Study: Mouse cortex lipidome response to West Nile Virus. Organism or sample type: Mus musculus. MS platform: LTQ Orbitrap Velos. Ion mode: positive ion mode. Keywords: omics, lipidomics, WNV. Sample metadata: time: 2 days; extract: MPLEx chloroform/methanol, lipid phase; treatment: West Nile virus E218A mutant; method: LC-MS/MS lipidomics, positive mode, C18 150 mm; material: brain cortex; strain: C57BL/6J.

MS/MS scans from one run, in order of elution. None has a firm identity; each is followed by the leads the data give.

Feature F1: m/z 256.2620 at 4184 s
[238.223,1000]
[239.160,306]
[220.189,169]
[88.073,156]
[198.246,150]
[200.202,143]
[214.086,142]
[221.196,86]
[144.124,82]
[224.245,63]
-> Best ion formula, uncertain: C16H34NO+. A better scan would help confirm this.

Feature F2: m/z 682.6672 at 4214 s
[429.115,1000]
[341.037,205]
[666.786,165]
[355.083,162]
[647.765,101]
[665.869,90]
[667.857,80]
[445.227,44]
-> Best ion formula, uncertain: C43H88NO4+. Some main peaks are unassigned, so the spectrum may be mixed.

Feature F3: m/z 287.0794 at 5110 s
[177.067,1000] <C7H14O3P+>
[287.080,181] <C9H21O6P2+ (precursor)>
[97.005,62] <CH6O3P+>
-> Best ion formula, uncertain: C9H21O6P2+.
Structure candidates for C9H20O6P2 [M+H]+, most likely first: CCC1(COP(C)(=O)OC)COP(C)(=O)OC1 (0.29) | something else (0.71)

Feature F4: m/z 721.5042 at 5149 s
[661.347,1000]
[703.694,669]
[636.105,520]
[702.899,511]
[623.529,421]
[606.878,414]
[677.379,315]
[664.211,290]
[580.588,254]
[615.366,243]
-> Precursor loses H3PO4 to 623.529.
